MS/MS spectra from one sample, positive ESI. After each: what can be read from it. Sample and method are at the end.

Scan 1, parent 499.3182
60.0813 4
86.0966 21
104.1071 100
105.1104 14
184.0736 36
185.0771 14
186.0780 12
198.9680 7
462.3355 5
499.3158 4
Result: Fragments with one fitting formula: 104.1071 C5H14NO+, 86.0966 C5H12N+. Possible markers: 104.1071 (choline). RT = 6.4 min

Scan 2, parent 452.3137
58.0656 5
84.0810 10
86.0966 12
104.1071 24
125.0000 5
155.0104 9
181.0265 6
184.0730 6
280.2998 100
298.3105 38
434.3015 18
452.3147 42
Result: A weak lead: LPE O-17:1, C22H46NO6P, [M+H]+. RT = 6.5 min.
Fragment ions: m/z 452.3147 C22H47NO6P+ (precursor); m/z 298.3105 C19H40NO+; m/z 280.2998 C19H38N+; m/z 184.0730 C5H15NO4P+; m/z 181.0265 C5H10O5P+; m/z 155.0104 C3H8O5P+; m/z 125.0000 C2H6O4P+; m/z 104.1071 C5H14NO+; m/z 86.0966 C5H12N+; m/z 84.0810 C5H10N+; m/z 58.0656 C3H8N+

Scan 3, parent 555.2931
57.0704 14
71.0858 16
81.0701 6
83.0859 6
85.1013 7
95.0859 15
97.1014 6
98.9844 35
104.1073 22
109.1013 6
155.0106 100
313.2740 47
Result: A weak lead: LPI 16:0, C25H49O12P, [M+H-H2O]+. RT = 6.6 min.
Fragment ions: m/z 313.2740 C19H37O3+; m/z 155.0106 C3H8O5P+; m/z 109.1013 C8H13+; m/z 98.9844 H4O4P+; m/z 97.1014 C7H13+; m/z 95.0859 C7H11+; m/z 85.1013 C6H13+; m/z 83.0859 C6H11+; m/z 81.0701 C6H9+; m/z 71.0858 C5H11+; m/z 57.0704 C4H9+

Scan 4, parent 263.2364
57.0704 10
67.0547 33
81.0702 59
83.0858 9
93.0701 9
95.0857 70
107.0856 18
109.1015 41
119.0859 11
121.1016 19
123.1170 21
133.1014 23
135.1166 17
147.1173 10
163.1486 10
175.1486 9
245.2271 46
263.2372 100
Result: Composition C18H31O+; not identified further. RT = 6.5 min.
Fragment ions: m/z 263.2372 C18H31O+ (precursor); m/z 245.2271 C18H29+; m/z 175.1486 C13H19+; m/z 163.1486 C12H19+; m/z 147.1173 C11H15+; m/z 135.1166 C10H15+; m/z 133.1014 C10H13+; m/z 123.1170 C9H15+; m/z 121.1016 C9H13+; m/z 119.0859 C9H11+; m/z 109.1015 C8H13+; m/z 107.0856 C8H11+; m/z 95.0857 C7H11+; m/z 93.0701 C7H9+; m/z 83.0858 C6H11+; m/z 81.0702 C6H9+; m/z 67.0547 C5H7+; m/z 57.0704 C4H9+

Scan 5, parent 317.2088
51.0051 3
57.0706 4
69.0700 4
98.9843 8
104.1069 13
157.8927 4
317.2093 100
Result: Composition C18H30NaO3+; not identified further. Another ion of the same compound would help confirm this. RT = 6.4 min

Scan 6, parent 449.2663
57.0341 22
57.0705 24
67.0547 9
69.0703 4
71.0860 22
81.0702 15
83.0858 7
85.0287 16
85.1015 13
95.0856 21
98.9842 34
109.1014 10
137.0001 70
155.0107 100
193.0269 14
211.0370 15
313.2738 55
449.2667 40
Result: Ion formula probably C22H42O7P+. Another ion of the same compound would help confirm this. RT = 6.5 min.
Fragment ions: m/z 449.2667 C22H42O7P+ (precursor); m/z 313.2738 C19H37O3+; m/z 211.0370 C6H12O6P+; m/z 193.0269 C6H10O5P+; m/z 155.0107 C3H8O5P+; m/z 137.0001 C3H6O4P+; m/z 109.1014 C8H13+; m/z 98.9842 H4O4P+; m/z 95.0856 C7H11+; m/z 85.1015 C6H13+; m/z 85.0287 C4H5O2+; m/z 83.0858 C6H11+; m/z 81.0702 C6H9+; m/z 71.0860 C5H11+; m/z 69.0703 C5H9+; m/z 67.0547 C5H7+; m/z 57.0705 C4H9+; m/z 57.0341 C3H5O+

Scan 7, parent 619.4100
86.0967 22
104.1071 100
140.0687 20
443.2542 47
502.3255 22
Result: Fragments with one fitting formula: 104.1071 C5H14NO+, 86.0967 C5H12N+. Possible markers: 104.1071 (choline), 86.0967 (leucine or isoleucine immonium). RT = 6.4 min

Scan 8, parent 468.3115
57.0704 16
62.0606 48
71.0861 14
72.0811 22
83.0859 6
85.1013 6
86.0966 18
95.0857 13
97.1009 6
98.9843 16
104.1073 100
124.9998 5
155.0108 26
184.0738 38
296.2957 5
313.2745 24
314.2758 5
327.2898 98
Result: Candidate ion formulas, none certain: C29H42NO4+ (score 0.73, explains 79%). If right, neutral C29H41NO4, [M+H]+. Under C29H42NO4+: fragments: 313.2745 C19H37O3+, 104.1073 C5H14NO+, 97.1009 C7H13+, 95.0857 C7H11+, 86.0966 C5H12N+, 85.1013 C6H13+, 83.0859 C6H11+, 72.0811 C4H10N+, 71.0861 C5H11+, 62.0606 C2H8NO+, 57.0704 C4H9+. RT = 6.4 min

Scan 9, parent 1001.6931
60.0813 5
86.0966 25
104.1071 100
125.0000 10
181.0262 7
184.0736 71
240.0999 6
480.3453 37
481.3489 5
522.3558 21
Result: Fragments with one fitting formula: 104.1071 C5H14NO+, 86.0966 C5H12N+, 60.0813 C3H10N+. Possible markers: 104.1071 (choline). RT = 6.3 min

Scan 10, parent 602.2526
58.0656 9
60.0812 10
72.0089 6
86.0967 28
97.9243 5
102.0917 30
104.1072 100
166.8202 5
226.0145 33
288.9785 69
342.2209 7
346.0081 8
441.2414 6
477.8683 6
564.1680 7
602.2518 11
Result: Fragments with one fitting formula: 104.1072 C5H14NO+, 102.0917 C5H12NO+, 86.0967 C5H12N+, 60.0812 C3H10N+, 58.0656 C3H8N+. Possible markers: 104.1072 (choline), 86.0967 (leucine or isoleucine immonium). RT = 6.4 min

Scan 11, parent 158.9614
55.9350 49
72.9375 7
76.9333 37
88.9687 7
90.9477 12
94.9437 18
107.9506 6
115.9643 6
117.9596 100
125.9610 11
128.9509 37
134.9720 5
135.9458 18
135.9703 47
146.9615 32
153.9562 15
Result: Likely inorganic or metal-containing ion. RT = 6.5 min

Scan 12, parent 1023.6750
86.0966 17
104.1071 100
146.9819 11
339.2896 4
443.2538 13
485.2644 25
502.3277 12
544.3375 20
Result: Fragments with one fitting formula: 104.1071 C5H14NO+, 86.0966 C5H12N+. Possible markers: 104.1071 (choline). RT = 6.4 min

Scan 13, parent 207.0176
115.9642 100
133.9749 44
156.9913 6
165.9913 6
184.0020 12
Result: Likely inorganic or metal-containing ion. This scan alone may not settle the call. RT = 6.5 min

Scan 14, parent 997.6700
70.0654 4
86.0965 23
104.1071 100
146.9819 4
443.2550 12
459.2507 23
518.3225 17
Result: Fragments with one fitting formula: 104.1071 C5H14NO+, 86.0965 C5H12N+. Possible markers: 104.1071 (choline), 86.0965 (leucine or isoleucine immonium). RT = 6.5 min

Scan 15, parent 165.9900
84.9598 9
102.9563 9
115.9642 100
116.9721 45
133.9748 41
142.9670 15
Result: Likely inorganic or metal-containing ion. RT = 6.6 min

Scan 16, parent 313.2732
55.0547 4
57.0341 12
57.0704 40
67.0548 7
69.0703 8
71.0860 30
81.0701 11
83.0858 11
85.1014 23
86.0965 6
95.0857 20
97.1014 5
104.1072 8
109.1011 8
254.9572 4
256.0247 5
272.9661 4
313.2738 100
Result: Fragments with one fitting formula: 109.1011 C8H13+, 104.1072 C5H14NO+, 97.1014 C7H13+, 95.0857 C7H11+, 86.0965 C5H12N+, 85.1014 C6H13+, 83.0858 C6H11+, 81.0701 C6H9+, 71.0860 C5H11+, 69.0703 C5H9+, 67.0548 C5H7+, 57.0704 C4H9+, 57.0341 C3H5O+, 55.0547 C4H7+. Possible markers: 104.1072 (choline). RT = 6.4 min

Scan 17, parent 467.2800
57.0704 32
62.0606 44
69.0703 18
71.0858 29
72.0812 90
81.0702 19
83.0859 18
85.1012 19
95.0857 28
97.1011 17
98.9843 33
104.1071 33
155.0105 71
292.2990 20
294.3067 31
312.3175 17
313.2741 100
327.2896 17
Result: Fragments with one fitting formula: 104.1071 C5H14NO+, 97.1011 C7H13+, 95.0857 C7H11+, 85.1012 C6H13+, 83.0859 C6H11+, 81.0702 C6H9+, 72.0812 C4H10N+, 71.0858 C5H11+, 69.0703 C5H9+, 62.0606 C2H8NO+, 57.0704 C4H9+. Possible markers: 104.1071 (choline). RT = 6.5 min

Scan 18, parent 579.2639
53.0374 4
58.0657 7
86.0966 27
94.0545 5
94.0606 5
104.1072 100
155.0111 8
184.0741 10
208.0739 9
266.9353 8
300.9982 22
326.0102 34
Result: Fragments with one fitting formula: 104.1072 C5H14NO+, 86.0966 C5H12N+, 58.0657 C3H8N+. Possible markers: 104.1072 (choline). RT = 6.5 min

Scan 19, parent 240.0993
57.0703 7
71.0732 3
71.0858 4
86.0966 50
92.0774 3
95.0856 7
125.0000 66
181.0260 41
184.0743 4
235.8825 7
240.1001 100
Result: Tentatively C[N+](C)(C)CCOP(=O)(O)OCCC=O or a related isomer (C8H19NO5P, [M]+). RT = 6.6 min.
Fragment ions: m/z 240.1001 C8H19NO5P+ (precursor); m/z 184.0743 C5H15NO4P+; m/z 181.0260 C5H10O5P+; m/z 125.0000 C2H6O4P+; m/z 95.0856 C7H11+; m/z 86.0966 C5H12N+; m/z 71.0858 C5H11+; m/z 57.0703 C4H9+
Chance of each structure: Glycero-3-phosphocholine, C[N+](C)(C)CCOP(=O)([O-])OCC(O)CO as [M+H-H2O]+ (30%); C[N+](C)(C)CCOP(=O)(O)OCCC=O as [M]+ (21%); C[N+](C)(C)CCOP(=O)([O-])OCC1CO1 as [M+H]+ (6%); 2-oxopropyl 2-(trimethylazaniumyl)ethyl phosphate, CC(=O)COP(=O)([O-])OCC[N+](C)(C)C as [M]+ (6%); not listed (37%)

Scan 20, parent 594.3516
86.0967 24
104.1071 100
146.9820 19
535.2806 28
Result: A weak lead: LPC 22:4, C30H54NO7P, [M+Na]+. RT = 6.5 min.
Fragment ions: m/z 535.2806 C27H45NaO7P+; m/z 146.9820 C2H5NaO4P+; m/z 104.1071 C5H14NO+; m/z 86.0967 C5H12N+

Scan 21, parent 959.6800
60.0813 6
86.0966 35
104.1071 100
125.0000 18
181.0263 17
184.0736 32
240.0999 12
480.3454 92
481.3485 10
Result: Ion formula probably C48H101N2O12P2+. RT = 6.4 min.
Fragment ions: m/z 480.3454 C24H51NO6P+; m/z 240.0999 C8H19NO5P+; m/z 184.0736 C5H15NO4P+; m/z 181.0263 C5H10O5P+; m/z 125.0000 C2H6O4P+; m/z 104.1071 C5H14NO+; m/z 86.0966 C5H12N+; m/z 60.0813 C3H10N+

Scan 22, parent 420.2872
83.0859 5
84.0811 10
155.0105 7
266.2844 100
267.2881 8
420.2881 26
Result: A weak lead: LPE O-16:1, C21H44NO6P, [M+H-H2O]+. Another ion of the same compound would help confirm this. RT = 6.3 min.
Fragment ions: m/z 420.2881 C21H43NO5P+ (precursor); m/z 266.2844 C18H36N+; m/z 155.0105 C3H8O5P+; m/z 84.0811 C5H10N+; m/z 83.0859 C6H11+

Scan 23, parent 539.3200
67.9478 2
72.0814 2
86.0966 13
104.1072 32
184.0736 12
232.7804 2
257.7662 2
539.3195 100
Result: Fragments with one fitting formula: 104.1072 C5H14NO+, 86.0966 C5H12N+, 72.0814 C4H10N+. Possible markers: 104.1072 (choline). RT = 6.4 min

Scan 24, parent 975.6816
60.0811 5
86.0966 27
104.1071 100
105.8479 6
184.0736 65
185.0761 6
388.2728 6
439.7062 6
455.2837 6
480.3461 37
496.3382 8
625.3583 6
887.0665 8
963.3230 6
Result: Fragments with one fitting formula: 104.1071 C5H14NO+, 86.0966 C5H12N+. Possible markers: 104.1071 (choline). RT = 6.5 min

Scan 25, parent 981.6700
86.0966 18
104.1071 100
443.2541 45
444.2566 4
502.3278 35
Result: Fragments with one fitting formula: 104.1071 C5H14NO+, 86.0966 C5H12N+. Possible markers: 104.1071 (choline), 86.0966 (leucine or isoleucine immonium). RT = 6.4 min

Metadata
Species: Mus musculus
Mass spectrometer: Q Exactive
Study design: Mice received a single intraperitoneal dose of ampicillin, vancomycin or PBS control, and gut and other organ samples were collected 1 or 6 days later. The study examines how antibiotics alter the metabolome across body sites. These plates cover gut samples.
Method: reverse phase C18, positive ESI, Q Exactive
Extract: methanol-water (1:1)
Project: ABX 3D Mouse Plates 1-16
